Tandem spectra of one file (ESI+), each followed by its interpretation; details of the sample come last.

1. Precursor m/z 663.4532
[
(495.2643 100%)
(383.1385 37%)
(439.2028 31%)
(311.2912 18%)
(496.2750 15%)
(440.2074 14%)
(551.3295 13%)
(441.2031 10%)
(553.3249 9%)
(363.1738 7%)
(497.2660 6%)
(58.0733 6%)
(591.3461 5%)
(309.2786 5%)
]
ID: Formula: undetermined. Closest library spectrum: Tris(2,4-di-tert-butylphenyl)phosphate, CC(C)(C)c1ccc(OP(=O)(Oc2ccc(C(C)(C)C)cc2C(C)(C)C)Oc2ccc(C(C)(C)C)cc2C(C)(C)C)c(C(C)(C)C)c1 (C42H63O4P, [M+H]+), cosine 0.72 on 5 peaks; too weak to name it. It comes off at 12.1 min.

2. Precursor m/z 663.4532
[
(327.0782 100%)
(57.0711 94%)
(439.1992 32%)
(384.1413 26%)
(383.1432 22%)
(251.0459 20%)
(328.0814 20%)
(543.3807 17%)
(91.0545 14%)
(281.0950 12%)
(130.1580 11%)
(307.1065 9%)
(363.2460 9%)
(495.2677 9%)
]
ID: Ion C42H64O4P+, likely [M+H]+ of C42H63O4P; structure open. It comes off at 12.1 min.

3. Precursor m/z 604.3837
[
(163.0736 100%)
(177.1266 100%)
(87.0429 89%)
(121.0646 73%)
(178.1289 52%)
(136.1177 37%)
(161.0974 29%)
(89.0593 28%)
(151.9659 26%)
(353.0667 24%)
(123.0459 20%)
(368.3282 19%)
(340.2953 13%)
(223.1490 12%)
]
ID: The ion is C34H54NO8+. This scan alone may not settle the call. It comes off at 12.1 min.

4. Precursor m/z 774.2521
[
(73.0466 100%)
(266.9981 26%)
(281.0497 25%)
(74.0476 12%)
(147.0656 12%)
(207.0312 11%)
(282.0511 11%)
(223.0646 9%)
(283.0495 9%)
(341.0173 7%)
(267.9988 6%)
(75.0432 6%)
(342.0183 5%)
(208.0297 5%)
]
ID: Reads as siloxane background ion. It comes off at 12.1 min.

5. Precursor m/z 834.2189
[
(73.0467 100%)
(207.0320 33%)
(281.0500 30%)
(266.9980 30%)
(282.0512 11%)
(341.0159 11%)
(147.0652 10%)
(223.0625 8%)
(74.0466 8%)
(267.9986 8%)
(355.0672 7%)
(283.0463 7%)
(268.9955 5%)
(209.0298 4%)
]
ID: Reads as siloxane background ion. It comes off at 12.1 min.

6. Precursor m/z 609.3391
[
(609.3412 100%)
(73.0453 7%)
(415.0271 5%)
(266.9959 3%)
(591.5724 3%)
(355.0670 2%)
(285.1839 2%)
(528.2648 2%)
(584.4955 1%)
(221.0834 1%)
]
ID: Reads as siloxane background ion. This scan alone may not settle the call. It comes off at 12.2 min.

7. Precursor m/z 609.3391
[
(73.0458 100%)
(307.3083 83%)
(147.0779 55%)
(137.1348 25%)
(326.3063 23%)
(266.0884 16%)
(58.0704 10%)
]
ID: Best ion formula, uncertain: C32H45N6O6+. This scan alone may not settle the call. It comes off at 12.2 min.

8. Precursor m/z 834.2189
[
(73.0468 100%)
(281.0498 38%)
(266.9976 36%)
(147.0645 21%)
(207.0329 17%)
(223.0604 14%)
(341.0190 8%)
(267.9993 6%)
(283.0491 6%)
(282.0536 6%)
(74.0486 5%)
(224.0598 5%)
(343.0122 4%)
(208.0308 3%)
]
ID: Reads as siloxane background ion. It comes off at 12.2 min.

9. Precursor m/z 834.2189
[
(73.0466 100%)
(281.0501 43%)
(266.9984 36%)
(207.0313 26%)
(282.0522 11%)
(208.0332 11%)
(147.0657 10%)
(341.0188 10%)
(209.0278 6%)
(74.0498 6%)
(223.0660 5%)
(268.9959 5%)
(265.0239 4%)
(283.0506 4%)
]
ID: Reads as siloxane background ion. It comes off at 12.2 min.

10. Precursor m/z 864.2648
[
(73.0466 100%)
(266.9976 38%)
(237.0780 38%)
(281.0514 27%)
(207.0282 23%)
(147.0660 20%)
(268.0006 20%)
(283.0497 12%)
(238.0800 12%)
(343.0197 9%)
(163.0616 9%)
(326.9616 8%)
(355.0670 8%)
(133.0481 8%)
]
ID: Reads as siloxane background ion. It comes off at 12.2 min.

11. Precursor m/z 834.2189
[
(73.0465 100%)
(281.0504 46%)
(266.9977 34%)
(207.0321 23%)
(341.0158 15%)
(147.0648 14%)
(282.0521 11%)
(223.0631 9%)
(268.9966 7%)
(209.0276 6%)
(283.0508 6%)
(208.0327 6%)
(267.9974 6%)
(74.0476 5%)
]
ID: Reads as siloxane background ion. It comes off at 12.2 min.

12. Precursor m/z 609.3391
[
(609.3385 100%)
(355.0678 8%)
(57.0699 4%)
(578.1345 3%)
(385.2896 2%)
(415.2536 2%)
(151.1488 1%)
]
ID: Best ion formula, uncertain: C32H45N6O6+. This scan alone may not settle the call. It comes off at 12.2 min.
Peak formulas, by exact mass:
- m/z 57.0699 C4H9+
- m/z 151.1488 C11H19+
- m/z 355.0678 C16H11N4O6+
- m/z 415.2536 C19H35N4O6+ loss of C13H10N2
- m/z 609.3385 C32H45N6O6+ precursor

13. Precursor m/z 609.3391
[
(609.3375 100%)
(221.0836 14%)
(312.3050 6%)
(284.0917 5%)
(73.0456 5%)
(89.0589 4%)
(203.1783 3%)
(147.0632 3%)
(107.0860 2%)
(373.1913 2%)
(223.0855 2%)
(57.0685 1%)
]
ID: Best ion formula, uncertain: C32H45N6O6+. This scan alone may not settle the call. It comes off at 12.2 min.
Peak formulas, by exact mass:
- m/z 107.0860 C8H11+
- m/z 203.1783 C15H23+
- m/z 221.0836 C15H11NO+•
- m/z 373.1913 C24H25N2O2+
- m/z 609.3375 C32H45N6O6+ precursor

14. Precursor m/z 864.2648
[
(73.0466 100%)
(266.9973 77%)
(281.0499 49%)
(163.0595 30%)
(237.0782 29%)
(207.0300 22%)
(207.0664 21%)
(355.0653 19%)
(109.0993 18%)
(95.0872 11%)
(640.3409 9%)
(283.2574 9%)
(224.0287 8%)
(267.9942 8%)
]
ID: Reads as siloxane background ion. This scan alone may not settle the call. It comes off at 12.2 min.

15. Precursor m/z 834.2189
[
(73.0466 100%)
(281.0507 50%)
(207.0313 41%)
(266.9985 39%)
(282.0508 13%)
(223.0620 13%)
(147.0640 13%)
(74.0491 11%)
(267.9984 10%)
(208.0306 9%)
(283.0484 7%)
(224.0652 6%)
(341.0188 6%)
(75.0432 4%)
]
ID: Reads as siloxane background ion. It comes off at 12.3 min.

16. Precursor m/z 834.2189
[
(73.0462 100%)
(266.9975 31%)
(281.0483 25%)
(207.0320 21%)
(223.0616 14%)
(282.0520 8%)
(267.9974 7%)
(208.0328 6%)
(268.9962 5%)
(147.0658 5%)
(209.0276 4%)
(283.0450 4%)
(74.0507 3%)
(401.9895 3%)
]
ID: Reads as siloxane background ion. It comes off at 12.3 min.

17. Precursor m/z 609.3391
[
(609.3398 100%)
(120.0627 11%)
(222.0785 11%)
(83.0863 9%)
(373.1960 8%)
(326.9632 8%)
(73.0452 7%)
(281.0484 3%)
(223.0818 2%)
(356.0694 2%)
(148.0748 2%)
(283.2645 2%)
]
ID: Best ion formula, uncertain: C32H45N6O6+. This scan alone may not settle the call. It comes off at 12.3 min.
Peak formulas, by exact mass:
- m/z 83.0863 C6H11+
- m/z 148.0748 C9H10NO+
- m/z 283.2645 C18H35O2+
- m/z 609.3398 C32H45N6O6+ precursor

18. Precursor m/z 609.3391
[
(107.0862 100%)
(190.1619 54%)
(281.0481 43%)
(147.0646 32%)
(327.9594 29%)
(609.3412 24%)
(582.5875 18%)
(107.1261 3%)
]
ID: Best ion formula, uncertain: C32H45N6O6+. This scan alone may not settle the call. It comes off at 12.3 min.
Peak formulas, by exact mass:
- m/z 107.0862 C8H11+
- m/z 147.0646 C6H11O4+
- m/z 609.3412 C32H45N6O6+ precursor

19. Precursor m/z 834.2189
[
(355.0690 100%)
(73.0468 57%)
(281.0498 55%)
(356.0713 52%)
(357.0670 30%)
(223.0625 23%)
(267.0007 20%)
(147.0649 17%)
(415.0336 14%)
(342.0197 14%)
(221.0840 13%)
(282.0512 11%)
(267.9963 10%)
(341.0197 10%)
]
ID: Formula: undetermined. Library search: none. It comes off at 12.3 min.

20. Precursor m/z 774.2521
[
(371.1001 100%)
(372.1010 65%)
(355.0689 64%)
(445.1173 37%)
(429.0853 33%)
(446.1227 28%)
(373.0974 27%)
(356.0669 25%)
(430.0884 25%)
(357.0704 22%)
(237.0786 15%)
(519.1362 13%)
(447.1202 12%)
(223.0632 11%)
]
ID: Reads as siloxane background ion. This scan alone may not settle the call. It comes off at 12.3 min.

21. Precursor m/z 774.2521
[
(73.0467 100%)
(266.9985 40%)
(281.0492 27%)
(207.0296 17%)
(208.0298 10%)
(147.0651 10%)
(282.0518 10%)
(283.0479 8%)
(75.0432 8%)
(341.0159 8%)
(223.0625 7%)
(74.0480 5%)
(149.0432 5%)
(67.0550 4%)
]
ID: Reads as siloxane background ion. It comes off at 12.3 min.

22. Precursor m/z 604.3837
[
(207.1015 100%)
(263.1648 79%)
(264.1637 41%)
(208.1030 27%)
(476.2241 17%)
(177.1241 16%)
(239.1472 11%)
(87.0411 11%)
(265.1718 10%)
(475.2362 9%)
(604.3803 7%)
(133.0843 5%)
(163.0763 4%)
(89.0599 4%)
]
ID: Tentatively Cc1cc(CCC(=O)OCCOCCOCCOC(=O)CCc2cc(C)c(O)c(C(C)(C)C)c2)cc(C(C)(C)C)c1O (C34H50O8, [M+NH4]+). This scan alone may not settle the call. It comes off at 12.3 min.
Candidates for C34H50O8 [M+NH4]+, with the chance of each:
- Cc1cc(CCC(=O)OCCOCCOCCOC(=O)CCc2cc(C)c(O)c(C(C)(C)C)c2)cc(C(C)(C)C)c1O (0.53)
- not listed (0.47)
Peak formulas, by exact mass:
- m/z 207.1015 C12H15O3+
- m/z 263.1648 C16H23O3+
- m/z 604.3803 C34H54NO8+ precursor

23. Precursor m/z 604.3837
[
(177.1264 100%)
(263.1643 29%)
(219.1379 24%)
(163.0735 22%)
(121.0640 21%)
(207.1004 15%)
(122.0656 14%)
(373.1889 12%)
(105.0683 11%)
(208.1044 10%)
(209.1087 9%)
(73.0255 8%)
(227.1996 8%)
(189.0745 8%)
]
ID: [M+NH4]+ of C34H50O8, probably Cc1cc(CCC(=O)OCCOCCOCCOC(=O)CCc2cc(C)c(O)c(C(C)(C)C)c2)cc(C(C)(C)C)c1O. Class: Benzene and substituted derivatives. It comes off at 12.3 min.
Candidates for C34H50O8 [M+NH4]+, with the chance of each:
- Cc1cc(CCC(=O)OCCOCCOCCOC(=O)CCc2cc(C)c(O)c(C(C)(C)C)c2)cc(C(C)(C)C)c1O (0.81)
- not listed (0.19)
Peak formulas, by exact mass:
- m/z 121.0640 C8H9O+
- m/z 177.1264 C12H17O+ from *Cc1cc(C)c(O)c(C(C)(C)C)c1
- m/z 207.1004 C12H15O3+
- m/z 219.1379 C14H19O2+ from *C(=O)CCc1cc(C)c(O)c(C(C)(C)C)c1
- m/z 227.1996 C14H27O2+
- m/z 263.1643 C16H23O3+ from *CCOC(=O)CCc1cc(C)c(O)c(C(C)(C)C)c1
- m/z 373.1889 C21H27NO5+•

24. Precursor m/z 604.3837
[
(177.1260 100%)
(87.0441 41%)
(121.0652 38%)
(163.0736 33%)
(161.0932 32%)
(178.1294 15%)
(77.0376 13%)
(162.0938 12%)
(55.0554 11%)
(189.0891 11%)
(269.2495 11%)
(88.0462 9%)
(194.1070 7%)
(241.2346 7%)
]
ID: Best ion formula, uncertain: C34H54NO8+. This scan alone may not settle the call. It comes off at 12.3 min.

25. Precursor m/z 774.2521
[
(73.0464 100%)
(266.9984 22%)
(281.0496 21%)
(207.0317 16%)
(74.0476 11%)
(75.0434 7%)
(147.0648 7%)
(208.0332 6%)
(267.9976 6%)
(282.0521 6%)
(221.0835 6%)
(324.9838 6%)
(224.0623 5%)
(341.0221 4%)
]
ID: Reads as siloxane background ion. It comes off at 12.3 min.

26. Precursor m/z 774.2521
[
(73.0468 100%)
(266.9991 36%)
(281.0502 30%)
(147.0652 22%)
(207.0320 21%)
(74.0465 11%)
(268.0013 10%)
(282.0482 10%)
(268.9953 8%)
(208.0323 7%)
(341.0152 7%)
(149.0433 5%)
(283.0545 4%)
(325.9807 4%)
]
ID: Reads as siloxane background ion. It comes off at 12.3 min.

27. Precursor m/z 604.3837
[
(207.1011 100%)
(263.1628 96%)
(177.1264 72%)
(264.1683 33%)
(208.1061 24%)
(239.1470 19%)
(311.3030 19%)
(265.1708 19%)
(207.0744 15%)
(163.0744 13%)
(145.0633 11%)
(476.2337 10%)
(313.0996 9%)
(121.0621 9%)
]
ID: [M+NH4]+ of C34H50O8, probably Cc1cc(CCC(=O)OCCOCCOCCOC(=O)CCc2cc(C)c(O)c(C(C)(C)C)c2)cc(C(C)(C)C)c1O. Class: Benzene and substituted derivatives. It comes off at 12.3 min.
Candidates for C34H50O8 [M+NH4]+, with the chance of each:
- Cc1cc(CCC(=O)OCCOCCOCCOC(=O)CCc2cc(C)c(O)c(C(C)(C)C)c2)cc(C(C)(C)C)c1O (0.81)
- not listed (0.19)
Peak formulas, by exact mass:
- m/z 163.0744 C10H11O2+
- m/z 177.1264 C12H17O+ from *Cc1cc(C)c(O)c(C(C)(C)C)c1
- m/z 207.1011 C12H15O3+
- m/z 263.1628 C16H23O3+ from *CCOC(=O)CCc1cc(C)c(O)c(C(C)(C)C)c1

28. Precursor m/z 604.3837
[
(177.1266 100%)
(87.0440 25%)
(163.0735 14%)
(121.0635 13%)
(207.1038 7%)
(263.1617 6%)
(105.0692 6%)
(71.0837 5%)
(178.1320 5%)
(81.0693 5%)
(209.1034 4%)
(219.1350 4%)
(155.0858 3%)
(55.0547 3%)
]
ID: Tentatively Cc1cc(CCC(=O)OCCOCCOCCOC(=O)CCc2cc(C)c(O)c(C(C)(C)C)c2)cc(C(C)(C)C)c1O (C34H50O8, [M+NH4]+). Class: Benzene and substituted derivatives. It comes off at 12.3 min.
Candidates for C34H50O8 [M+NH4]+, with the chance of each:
- Cc1cc(CCC(=O)OCCOCCOCCOC(=O)CCc2cc(C)c(O)c(C(C)(C)C)c2)cc(C(C)(C)C)c1O (0.69)
- Cc1cc(CCC(=O)OCCOCCOCCOC(=O)CCc2cc(C)c(O)c(C(C)(C)C)c2)cc(CC(C)C)c1O (0.03)
- not listed (0.28)
Peak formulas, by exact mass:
- m/z 81.0693 C6H9+
- m/z 87.0440 C4H7O2+
- m/z 105.0692 C8H9+
- m/z 177.1266 C12H17O+

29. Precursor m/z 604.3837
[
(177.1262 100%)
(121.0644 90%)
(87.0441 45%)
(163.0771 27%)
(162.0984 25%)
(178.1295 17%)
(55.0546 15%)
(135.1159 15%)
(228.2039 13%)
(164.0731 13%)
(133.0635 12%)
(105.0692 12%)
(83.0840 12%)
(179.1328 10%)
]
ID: Best ion formula, uncertain: C34H54NO8+. This scan alone may not settle the call. It comes off at 12.3 min.

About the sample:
Organism: Tunicata
MS platform: 6545 Q-TOF LC/MS
Preparation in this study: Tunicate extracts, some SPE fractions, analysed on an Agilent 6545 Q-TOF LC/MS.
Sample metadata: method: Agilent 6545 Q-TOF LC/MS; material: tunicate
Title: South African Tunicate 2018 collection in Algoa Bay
